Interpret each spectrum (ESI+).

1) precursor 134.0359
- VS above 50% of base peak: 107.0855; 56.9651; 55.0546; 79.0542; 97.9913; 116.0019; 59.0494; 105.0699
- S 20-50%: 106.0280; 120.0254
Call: Low-mass fragments fit 59.0494 C3H7O+, 55.0546 C4H7+. Formula: undetermined. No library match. Elutes at 0.6 min.

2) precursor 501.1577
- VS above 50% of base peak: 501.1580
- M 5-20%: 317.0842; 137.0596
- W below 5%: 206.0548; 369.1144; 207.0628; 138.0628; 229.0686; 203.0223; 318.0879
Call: Tentatively COc1cc(OC)c(OC2OC(COC3OCC(O)(CO)C3O)C(O)C(O)C2O)c(OC)c1 or a related isomer (C20H30O13, [M+Na]+). Confidence 0.51. Elutes at 0.5 min.
Annotated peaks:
m/z 501.1580 C20H30NaO13+ (precursor)
m/z 369.1144 C15H22NaO9+
m/z 317.0842 C11H18NaO9+
m/z 229.0686 C8H14NaO6+
m/z 207.0628 C9H12NaO4+
m/z 206.0548 C9H11NaO4+•
m/z 137.0596 C8H9O2+

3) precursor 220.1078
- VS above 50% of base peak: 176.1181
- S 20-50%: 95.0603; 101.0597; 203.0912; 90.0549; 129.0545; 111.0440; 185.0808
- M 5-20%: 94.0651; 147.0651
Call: Ion C11H14N3O2+, likely [M+H]+ of C11H13N3O2; structure open. Confidence 0.88. Elutes at 0.6 min.
Annotated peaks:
m/z 176.1181 C10H14N3+ loss of CO2
m/z 111.0440 C6H7O2+
m/z 101.0597 C5H9O2+
m/z 95.0603 C5H7N2+
m/z 94.0651 C6H8N+
m/z 90.0549 C3H8NO2+

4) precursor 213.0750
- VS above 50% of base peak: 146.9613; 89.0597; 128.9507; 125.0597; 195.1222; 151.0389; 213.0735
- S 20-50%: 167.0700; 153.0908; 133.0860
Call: Losses from the precursor: CH2O2 to 167.0700. Low-mass fragments fit 133.0860 C6H13O3+, 125.0597 C7H9O2+, 89.0597 C4H9O2+. Often a marker: 133.0860 (polyethylene glycol unit), 89.0597 (polyethylene glycol unit); isomers are possible. Formula: undetermined. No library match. Elutes at 0.5 min.

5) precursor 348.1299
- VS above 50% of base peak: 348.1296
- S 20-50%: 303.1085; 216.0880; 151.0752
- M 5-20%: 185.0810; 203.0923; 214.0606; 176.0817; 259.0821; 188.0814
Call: Ion C15H18N5O5+, likely [M+H]+ of C15H17N5O5; structure open. Confidence 0.77. Elutes at 0.5 min.
Candidates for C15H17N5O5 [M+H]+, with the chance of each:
Kinetin Riboside, OCC1OC(n2cnc3c(NCc4ccco4)ncnc32)C(O)C1O 0.20
not listed 0.80
Annotated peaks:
m/z 348.1296 C15H18N5O5+ (precursor)
m/z 303.1085 C14H15N4O4+ loss of CH3NO
m/z 259.0821 C12H11N4O3+ loss of C3H7NO2
m/z 216.0880 C10H10N5O+
m/z 214.0606 C11H8N3O2+
m/z 203.0923 C10H11N4O+
m/z 188.0814 C10H10N3O+
m/z 185.0810 C9H13O4+
m/z 176.0817 C9H10N3O+
m/z 151.0752 C9H11O2+

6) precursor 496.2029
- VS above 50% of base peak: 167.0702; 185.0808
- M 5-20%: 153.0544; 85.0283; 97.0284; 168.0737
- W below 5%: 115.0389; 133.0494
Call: [M+NH4]+ of C20H30O13; probably COc1cc(OC2OC(COC3OCC(O)C(O)C3O)C(O)C(O)C2O)cc(OC)c1OC or a near isomer. Class: Organooxygen compounds. Confidence 0.74. Elutes at 0.6 min.
Annotated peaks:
m/z 185.0808 C9H13O4+
m/z 167.0702 C9H11O3+
m/z 153.0544 C8H9O3+
m/z 133.0494 C5H9O4+
m/z 115.0389 C5H7O3+
m/z 97.0284 C5H5O2+
m/z 85.0283 C4H5O2+

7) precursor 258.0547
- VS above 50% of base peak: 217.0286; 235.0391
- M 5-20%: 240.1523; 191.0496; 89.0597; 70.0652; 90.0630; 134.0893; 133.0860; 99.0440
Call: Low-mass fragments fit 99.0440 C5H7O2+, 89.0597 C4H9O2+, 70.0652 C4H8N+. Often a marker: 89.0597 (polyethylene glycol unit); isomers are possible. Formula: undetermined. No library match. Elutes at 0.6 min.

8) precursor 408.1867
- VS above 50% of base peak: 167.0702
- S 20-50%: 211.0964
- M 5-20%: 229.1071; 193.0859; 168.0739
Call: Tentatively COc1cc(CC(O)CO)cc(OC)c1OC1OC(CO)C(O)C(O)C1O or a related isomer (C17H26O10, [M+NH4]+). Confidence 0.52. Elutes at 0.6 min.
Candidates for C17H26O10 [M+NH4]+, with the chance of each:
COc1cc(CC(O)CO)cc(OC)c1OC1OC(CO)C(O)C(O)C1O 0.52
Todatriol glucoside, COc1cc(CC(O)COC2OC(CO)C(O)C(O)C2O)cc(O)c1OC 0.10
COc1cc(CC(O)COC2OC(CO)C(O)C(O)C2O)cc(OC)c1O 0.06
not listed 0.32
Annotated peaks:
m/z 229.1071 C11H17O5+
m/z 211.0964 C11H15O4+
m/z 193.0859 C11H13O3+
m/z 167.0702 C9H11O3+

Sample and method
Source given for the study: built environment
MS platform: Q Exactive
Sample metadata: material: plastic surface swab; extract: 50% ethanol; setting: research building; method: C18 positive ESI Q Exactive Plus; surface location: elevator_callButton
Title: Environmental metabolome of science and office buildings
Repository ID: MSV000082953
